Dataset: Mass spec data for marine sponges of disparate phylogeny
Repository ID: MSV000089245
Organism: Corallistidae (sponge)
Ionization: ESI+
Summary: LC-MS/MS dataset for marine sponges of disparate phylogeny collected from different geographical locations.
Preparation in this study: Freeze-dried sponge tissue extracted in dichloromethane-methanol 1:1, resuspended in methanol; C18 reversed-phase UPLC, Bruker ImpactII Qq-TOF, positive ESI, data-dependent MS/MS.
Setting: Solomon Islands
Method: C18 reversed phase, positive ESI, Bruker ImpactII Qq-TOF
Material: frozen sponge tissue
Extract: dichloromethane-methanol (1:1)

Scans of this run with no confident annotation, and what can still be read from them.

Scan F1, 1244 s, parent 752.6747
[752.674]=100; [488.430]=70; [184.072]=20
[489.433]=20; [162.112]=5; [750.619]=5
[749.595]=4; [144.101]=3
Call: Formula candidates: C46H90NO6+ (score 0.44, explains 83%). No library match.

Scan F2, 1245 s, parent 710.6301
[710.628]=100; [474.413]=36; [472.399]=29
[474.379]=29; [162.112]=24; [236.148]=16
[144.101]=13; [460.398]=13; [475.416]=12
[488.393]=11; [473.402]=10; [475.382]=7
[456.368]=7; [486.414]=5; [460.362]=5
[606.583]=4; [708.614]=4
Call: Tentative composition C43H84NO6+.
Peaks: 144.101 = C7H14NO2+; 162.112 = C7H16NO3+; 236.148 = C10H22NO5+; 456.368 = C26H50NO5+; 460.362 = C25H50NO6+; 460.398 = C26H54NO5+; 472.399 = C27H54NO5+; 474.379 = C26H52NO6+; 474.413 = C27H56NO5+; 486.414 = C28H56NO5+; 488.393 = C27H54NO6+; 606.583 = C39H76NO3+; 710.628 = C43H84NO6+ (precursor)

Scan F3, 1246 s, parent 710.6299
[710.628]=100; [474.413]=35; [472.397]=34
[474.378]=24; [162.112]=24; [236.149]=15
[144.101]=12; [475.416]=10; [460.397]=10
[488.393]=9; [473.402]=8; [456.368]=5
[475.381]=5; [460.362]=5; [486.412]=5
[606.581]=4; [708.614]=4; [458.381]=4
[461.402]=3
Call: Tentative composition C43H84NO6+.
Peaks: 144.101 = C7H14NO2+; 162.112 = C7H16NO3+; 236.149 = C10H22NO5+; 456.368 = C26H50NO5+; 458.381 = C26H52NO5+; 460.362 = C25H50NO6+; 460.397 = C26H54NO5+; 472.397 = C27H54NO5+; 474.378 = C26H52NO6+; 474.413 = C27H56NO5+; 486.412 = C28H56NO5+; 488.393 = C27H54NO6+; 606.581 = C39H76NO3+; 710.628 = C43H84NO6+ (precursor)

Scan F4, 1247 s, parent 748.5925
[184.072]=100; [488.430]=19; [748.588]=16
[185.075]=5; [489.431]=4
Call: Likely the lipid PC 33:0 (C41H82NO8P, [M+H]+).
Peaks: 184.072 = C5H15NO4P+; 488.430 = C28H58NO5+; 748.588 = C41H83NO8P+ (precursor)

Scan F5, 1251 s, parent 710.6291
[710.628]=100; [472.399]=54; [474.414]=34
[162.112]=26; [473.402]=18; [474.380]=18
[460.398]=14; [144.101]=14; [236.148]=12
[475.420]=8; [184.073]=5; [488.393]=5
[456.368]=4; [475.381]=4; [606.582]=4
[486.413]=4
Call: Tentative composition C43H84NO6+.
Peaks: 144.101 = C7H14NO2+; 162.112 = C7H16NO3+; 184.073 = C12H10NO+; 236.148 = C10H22NO5+; 456.368 = C26H50NO5+; 460.398 = C26H54NO5+; 472.399 = C27H54NO5+; 474.380 = C26H52NO6+; 474.414 = C27H56NO5+; 486.413 = C28H56NO5+; 488.393 = C27H54NO6+; 606.582 = C39H76NO3+; 710.628 = C43H84NO6+ (precursor)

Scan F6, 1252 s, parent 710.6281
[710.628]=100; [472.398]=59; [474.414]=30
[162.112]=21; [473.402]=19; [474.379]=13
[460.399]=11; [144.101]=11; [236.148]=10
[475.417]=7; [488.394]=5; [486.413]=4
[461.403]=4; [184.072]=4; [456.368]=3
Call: Tentative composition C43H84NO6+.
Peaks: 144.101 = C7H14NO2+; 162.112 = C7H16NO3+; 236.148 = C10H22NO5+; 456.368 = C26H50NO5+; 460.399 = C26H54NO5+; 472.398 = C27H54NO5+; 474.379 = C26H52NO6+; 474.414 = C27H56NO5+; 486.413 = C28H56NO5+; 488.394 = C27H54NO6+; 710.628 = C43H84NO6+ (precursor)

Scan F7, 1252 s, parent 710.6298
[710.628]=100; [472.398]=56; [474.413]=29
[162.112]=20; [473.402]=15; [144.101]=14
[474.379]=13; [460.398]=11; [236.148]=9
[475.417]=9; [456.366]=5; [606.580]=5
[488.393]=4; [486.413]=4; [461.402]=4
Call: Tentative composition C43H84NO6+.
Peaks: 144.101 = C7H14NO2+; 162.112 = C7H16NO3+; 236.148 = C10H22NO5+; 456.366 = C26H50NO5+; 460.398 = C26H54NO5+; 472.398 = C27H54NO5+; 474.379 = C26H52NO6+; 474.413 = C27H56NO5+; 486.413 = C28H56NO5+; 488.393 = C27H54NO6+; 606.580 = C39H76NO3+; 710.628 = C43H84NO6+ (precursor)

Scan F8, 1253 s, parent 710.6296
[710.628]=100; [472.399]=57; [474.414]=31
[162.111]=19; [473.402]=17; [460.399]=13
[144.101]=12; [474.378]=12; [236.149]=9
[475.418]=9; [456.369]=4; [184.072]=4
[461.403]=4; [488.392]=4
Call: Tentative composition C43H84NO6+.
Peaks: 144.101 = C7H14NO2+; 162.111 = C7H16NO3+; 236.149 = C10H22NO5+; 456.369 = C26H50NO5+; 460.399 = C26H54NO5+; 472.399 = C27H54NO5+; 474.378 = C26H52NO6+; 474.414 = C27H56NO5+; 488.392 = C27H54NO6+; 710.628 = C43H84NO6+ (precursor)
